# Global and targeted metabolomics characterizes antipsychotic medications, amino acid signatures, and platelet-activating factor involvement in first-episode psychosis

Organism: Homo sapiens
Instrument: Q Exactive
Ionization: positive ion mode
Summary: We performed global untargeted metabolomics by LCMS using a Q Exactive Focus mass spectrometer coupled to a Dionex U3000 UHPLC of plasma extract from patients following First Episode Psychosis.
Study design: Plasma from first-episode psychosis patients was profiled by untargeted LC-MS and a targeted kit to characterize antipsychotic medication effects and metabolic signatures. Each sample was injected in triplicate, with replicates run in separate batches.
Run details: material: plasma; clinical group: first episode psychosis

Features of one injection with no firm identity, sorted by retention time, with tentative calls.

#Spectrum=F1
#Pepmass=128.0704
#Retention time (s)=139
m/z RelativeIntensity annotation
128.071 139 C6H10NO2+ precursor
111.044 103 C6H7O2+ loss of NH3
102.880 58
100.076 601 C5H10NO+ loss of CO
82.065 258 C5H8N+ loss of CH2O2
57.070 271 C4H9+ loss of C2HNO2
56.965 479
55.935 1000
55.055 659 C4H7+ loss of C2H3NO2
53.003 119 C3HO+ loss of C3H9NO
Call: The ion is C6H10NO2+.

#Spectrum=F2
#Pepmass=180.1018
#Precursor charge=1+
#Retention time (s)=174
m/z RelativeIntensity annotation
180.102 625 C10H14NO2+ precursor
174.985 374
162.091 522 C10H12NO+ loss of H2O
134.096 1000 C9H12N+ loss of CH2O2
106.065 144 C7H8N+ loss of C3H6O2
95.049 84 C6H7O+ loss of C4H7NO
81.070 74 C6H9+ loss of C4H5NO2
56.965 104
51.023 331 C4H3+ loss of C6H11NO2
50.016 232 C4H2+•
Call: Tentatively N-Methylphenylalanine, CNC(Cc1ccccc1)C(=O)O (C10H13NO2, [M+H]+).
Candidates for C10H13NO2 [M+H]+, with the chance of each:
N-Methylphenylalanine, CNC(Cc1ccccc1)C(=O)O (0.53)
other (0.47)

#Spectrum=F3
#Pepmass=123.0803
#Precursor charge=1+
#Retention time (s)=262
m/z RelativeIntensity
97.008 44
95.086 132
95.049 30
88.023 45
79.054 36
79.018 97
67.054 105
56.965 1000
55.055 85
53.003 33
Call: The ion is C8H11O+. Some main peaks are unassigned, so the spectrum may be mixed.

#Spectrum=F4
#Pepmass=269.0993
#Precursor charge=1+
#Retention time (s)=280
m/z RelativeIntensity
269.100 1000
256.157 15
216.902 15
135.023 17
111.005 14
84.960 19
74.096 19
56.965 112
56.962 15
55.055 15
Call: Small ions: 74.096 C4H12N+, 55.055 C4H7+.

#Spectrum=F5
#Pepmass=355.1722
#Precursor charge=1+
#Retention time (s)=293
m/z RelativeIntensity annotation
355.173 1000 C16H28NaO7+ precursor
253.006 35
223.094 354 C10H16NaO4+ loss of C6H12O3
183.063 136 C7H12NaO4+ loss of C9H16O3
125.021 97 C4H6NaO3+
64.928 132
62.929 49
56.965 159
56.050 30
55.935 40
Call: Likely formula C16H28O7 ([M+Na]+, ion C16H28NaO7+).

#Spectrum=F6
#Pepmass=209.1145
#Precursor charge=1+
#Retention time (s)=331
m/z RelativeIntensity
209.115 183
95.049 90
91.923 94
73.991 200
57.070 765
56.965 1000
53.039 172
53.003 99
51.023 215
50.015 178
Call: Small ions: 57.070 C4H9+, 53.039 C4H5+.

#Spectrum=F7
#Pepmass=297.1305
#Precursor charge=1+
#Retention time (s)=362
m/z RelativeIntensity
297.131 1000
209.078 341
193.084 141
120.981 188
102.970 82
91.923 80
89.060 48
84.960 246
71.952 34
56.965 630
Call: Small ions: 89.060 C4H9O2+.

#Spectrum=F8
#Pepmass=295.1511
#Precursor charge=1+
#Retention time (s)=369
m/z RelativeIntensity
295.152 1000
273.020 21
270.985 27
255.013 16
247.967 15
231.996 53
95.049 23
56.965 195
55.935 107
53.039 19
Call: Small ions: 95.049 C6H7O+, 53.039 C4H5+.

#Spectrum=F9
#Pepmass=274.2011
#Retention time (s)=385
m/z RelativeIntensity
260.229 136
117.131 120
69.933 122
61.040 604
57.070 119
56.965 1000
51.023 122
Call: Small ions: 57.070 C4H9+, 51.023 C4H3+.

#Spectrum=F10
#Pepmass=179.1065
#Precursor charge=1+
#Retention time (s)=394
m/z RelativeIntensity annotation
174.984 784
151.112 269 C10H15O+ loss of CO
91.054 678 C7H7+ loss of C4H8O2
81.070 321 C6H9+ loss of C5H6O2
79.054 231 C6H7+ loss of C5H8O2
67.054 235 C5H7+ loss of C6H8O2
56.965 1000
53.039 239 C4H5+ loss of C7H10O2
53.003 241 C3HO+ loss of C8H14O
51.023 247 C4H3+ loss of C7H12O2
Call: The ion is C11H15O2+.

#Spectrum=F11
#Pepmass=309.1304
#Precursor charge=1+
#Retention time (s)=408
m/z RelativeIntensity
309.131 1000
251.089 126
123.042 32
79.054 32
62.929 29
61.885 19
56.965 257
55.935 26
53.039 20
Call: Ion formula probably C14H22NaO6+.

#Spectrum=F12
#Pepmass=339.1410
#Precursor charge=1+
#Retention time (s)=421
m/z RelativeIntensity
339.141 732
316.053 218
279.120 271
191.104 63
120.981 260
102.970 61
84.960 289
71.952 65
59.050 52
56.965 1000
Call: Neutral losses: C2H4O2 to 279.120. Small ions: 59.050 C3H7O+.

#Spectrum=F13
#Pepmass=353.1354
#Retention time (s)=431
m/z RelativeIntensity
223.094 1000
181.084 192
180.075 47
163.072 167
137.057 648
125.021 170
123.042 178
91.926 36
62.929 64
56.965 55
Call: Tentative formulas, best first: C19H22NaO5+ (score 0.40, explains 75%).

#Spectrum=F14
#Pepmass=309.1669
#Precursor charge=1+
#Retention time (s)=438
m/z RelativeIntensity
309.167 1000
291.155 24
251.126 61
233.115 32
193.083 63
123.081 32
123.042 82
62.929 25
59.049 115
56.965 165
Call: Small ions: 123.081 C8H11O+, 59.049 C3H7O+.

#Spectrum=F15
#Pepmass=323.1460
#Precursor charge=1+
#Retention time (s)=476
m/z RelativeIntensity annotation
323.146 1000 C15H24NaO6+ precursor
223.094 40 C10H16NaO4+ loss of C5H8O2
209.078 126 C9H14NaO4+ loss of C6H10O2
137.179 16
123.042 130 C5H8NaO2+
83.062 15
72.004 13
Call: Likely formula C15H24O6 ([M+Na]+, ion C15H24NaO6+).

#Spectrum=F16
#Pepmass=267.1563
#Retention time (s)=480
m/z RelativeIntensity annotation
267.157 1000 C13H24NaO4+ precursor
249.148 180
205.157 455 C12H22NaO+ loss of CH2O3
123.081 85 C8H11O+ loss of C5H13NaO3
95.086 69 C7H11+ loss of C6H13NaO4
57.070 162 C4H9+
56.965 735
55.055 80 C4H7+
53.003 75 C3HO+
51.023 138 C4H3+
Call: Ion formula probably C13H24NaO4+. This spectrum alone may not be enough to confirm it.
Candidates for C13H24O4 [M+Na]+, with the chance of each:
Brassylic acid, O=C(O)CCCCCCCCCCCC(=O)O (0.19)
CC(C)C(O)C1(C)CCC(C(=O)O)C(C)(C)O1 (0.03)
other (0.78)

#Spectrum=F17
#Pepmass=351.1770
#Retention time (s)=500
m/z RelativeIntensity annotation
351.178 1000 C17H28NaO6+ precursor
253.195 222
237.109 91 C11H18NaO4+ loss of C6H10O2
157.101 53 C12H13+ loss of C5H15NaO6
123.042 52 C5H8NaO2+
115.054 57 C9H7+
91.924 54
91.054 133 C7H7+
81.070 52 C6H9+
56.965 99
Call: Ion formula probably C17H28NaO6+. Another ion of the same compound would help confirm this.

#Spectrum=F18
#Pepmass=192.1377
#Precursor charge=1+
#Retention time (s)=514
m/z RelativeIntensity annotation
95.085 297 C7H11+ loss of C5H7NO
93.070 307 C7H9+ loss of C5H9NO
91.924 372
81.070 395 C6H9+ loss of C6H9NO
79.054 314 C6H7+ loss of C6H11NO
67.054 398 C5H7+ loss of C7H11NO
56.965 1000
55.055 306 C4H7+ loss of C8H11NO
53.003 281 C3HO+ loss of C9H17N
51.023 718 C4H3+ loss of C8H15NO
Call: The ion is C12H18NO+.

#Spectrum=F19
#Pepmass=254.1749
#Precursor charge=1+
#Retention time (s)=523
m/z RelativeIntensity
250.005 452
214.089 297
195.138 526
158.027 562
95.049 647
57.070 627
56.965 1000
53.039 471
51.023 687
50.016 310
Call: Small ions: 57.070 C4H9+, 53.039 C4H5+, 51.023 C4H3+.

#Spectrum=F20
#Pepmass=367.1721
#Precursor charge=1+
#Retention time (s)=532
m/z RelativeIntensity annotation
367.172 1000 C17H28NaO7+ precursor
307.152 57 C15H24NaO5+ loss of C2H4O2
237.109 134 C11H18NaO4+ loss of C6H10O3
207.099 37 C10H16NaO3+ loss of C7H12O4
193.084 156 C9H14NaO3+ loss of C8H14O4
170.982 28
137.057 158 C6H10NaO2+
123.042 346 C5H8NaO2+
74.953 27
56.965 67
Call: Ion formula probably C17H28NaO7+.

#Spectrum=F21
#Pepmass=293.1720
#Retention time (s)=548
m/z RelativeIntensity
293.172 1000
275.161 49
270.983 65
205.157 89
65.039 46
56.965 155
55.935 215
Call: Neutral losses: H2O to 275.161. Small ions: 65.039 C5H5+.

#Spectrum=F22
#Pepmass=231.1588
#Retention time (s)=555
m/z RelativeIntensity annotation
231.157 102 C12H23O4+ precursor
95.085 89 C7H11+ loss of C5H12O4
69.070 244 C5H9+ loss of C7H14O4
67.054 79 C5H7+ loss of C7H16O4
57.070 292 C4H9+ loss of C8H14O4
56.965 1000
55.055 370 C4H7+ loss of C8H16O4
53.039 114 C4H5+ loss of C8H18O4
53.002 89 C3HO+ loss of C9H22O3
51.023 113 C4H3+ loss of C8H20O4
Call: Likely formula C12H22O4 ([M+H]+, ion C12H23O4+).

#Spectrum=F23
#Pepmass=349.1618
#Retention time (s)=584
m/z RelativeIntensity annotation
349.162 1000 C17H26NaO6+ precursor
215.906 53
195.062 507 C8H12NaO4+ loss of C9H14O2
177.089 375 C9H14NaO2+ loss of C8H12O4
161.949 52
123.042 64 C5H8NaO2+
91.054 61 C7H7+
71.033 55
69.070 54 C5H9+
56.965 470
Call: Ion formula probably C17H26NaO6+.

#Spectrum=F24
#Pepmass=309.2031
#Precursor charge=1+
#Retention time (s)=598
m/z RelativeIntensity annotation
309.203 1000 C16H30NaO4+ precursor
291.194 29 C16H28NaO3+ loss of H2O
247.204 404 C15H28NaO+ loss of CH2O3
123.080 42 C8H11O+ loss of C8H19NaO3
109.101 34 C8H13+
95.085 48 C7H11+
65.039 36 C5H5+
57.070 37 C4H9+
56.965 294
55.055 37 C4H7+
Call: Ion formula probably C16H30NaO4+.

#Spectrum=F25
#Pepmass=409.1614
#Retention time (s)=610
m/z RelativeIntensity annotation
409.163 1000 C22H26NaO6+ precursor
348.838 43
297.313 39
279.120 46 C13H20NaO5+ loss of C9H6O
139.972 36
137.058 58 C6H10NaO2+
123.041 143 C5H8NaO2+
107.870 40
86.995 39
72.960 33
Call: Ion formula probably C22H26NaO6+.

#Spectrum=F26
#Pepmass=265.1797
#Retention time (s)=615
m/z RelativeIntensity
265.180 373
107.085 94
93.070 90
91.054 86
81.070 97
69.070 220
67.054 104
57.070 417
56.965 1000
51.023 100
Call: Ion formula probably C16H25O3+.

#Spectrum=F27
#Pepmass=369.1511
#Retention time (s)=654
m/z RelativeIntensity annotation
161.132 578 C12H17+
147.116 1000 C11H15+
109.101 724 C8H13+
95.085 661 C7H11+
91.054 773 C7H7+
81.070 912 C6H9+
79.054 544 C6H7+
67.054 784 C5H7+
57.070 631 C4H9+
55.055 793 C4H7+
Call: Ion formula probably C16H26NaO8+. This spectrum alone may not be enough to confirm it.

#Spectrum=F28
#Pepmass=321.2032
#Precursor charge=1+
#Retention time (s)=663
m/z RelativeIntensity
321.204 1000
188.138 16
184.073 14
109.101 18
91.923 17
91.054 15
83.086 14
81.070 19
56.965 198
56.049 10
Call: Small ions: 109.101 C8H13+, 91.054 C7H7+, 83.086 C6H11+, 81.070 C6H9+, 56.049 C3H6N+.

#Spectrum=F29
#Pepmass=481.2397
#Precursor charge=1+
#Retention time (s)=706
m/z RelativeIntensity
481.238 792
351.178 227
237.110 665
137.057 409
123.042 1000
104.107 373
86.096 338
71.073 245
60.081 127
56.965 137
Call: Small ions: 104.107 C5H14NO+, 86.096 C5H12N+, 60.081 C3H10N+. Possible markers: 104.107 (choline).

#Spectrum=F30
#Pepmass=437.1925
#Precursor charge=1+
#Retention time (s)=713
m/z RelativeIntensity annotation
437.193 1000 C24H30NaO6+ precursor
383.129 19
303.120 103 C15H20NaO5+ loss of C9H10O
288.837 20
125.059 20 C7H9O2+
91.922 22
55.055 18 C4H7+
Call: Ion formula probably C24H30NaO6+.
Candidates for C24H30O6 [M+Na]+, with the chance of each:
Dimethyldibenzylidene sorbitol, Cc1ccc(C2OC3COC(c4ccc(C)c(C)c4)OC3C(C(O)CO)O2)cc1C (0.16)
CCc1ccc(C2OC3COC(c4ccc(CC)cc4)OC3C(C(O)CO)O2)cc1 (0.11)
other (0.73)

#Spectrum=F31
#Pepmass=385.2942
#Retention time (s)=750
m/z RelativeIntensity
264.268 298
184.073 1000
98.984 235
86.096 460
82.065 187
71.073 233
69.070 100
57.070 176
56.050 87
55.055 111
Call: Small ions: 86.096 C5H12N+, 82.065 C5H8N+, 69.070 C5H9+, 57.070 C4H9+, 56.050 C3H6N+, 55.055 C4H7+.
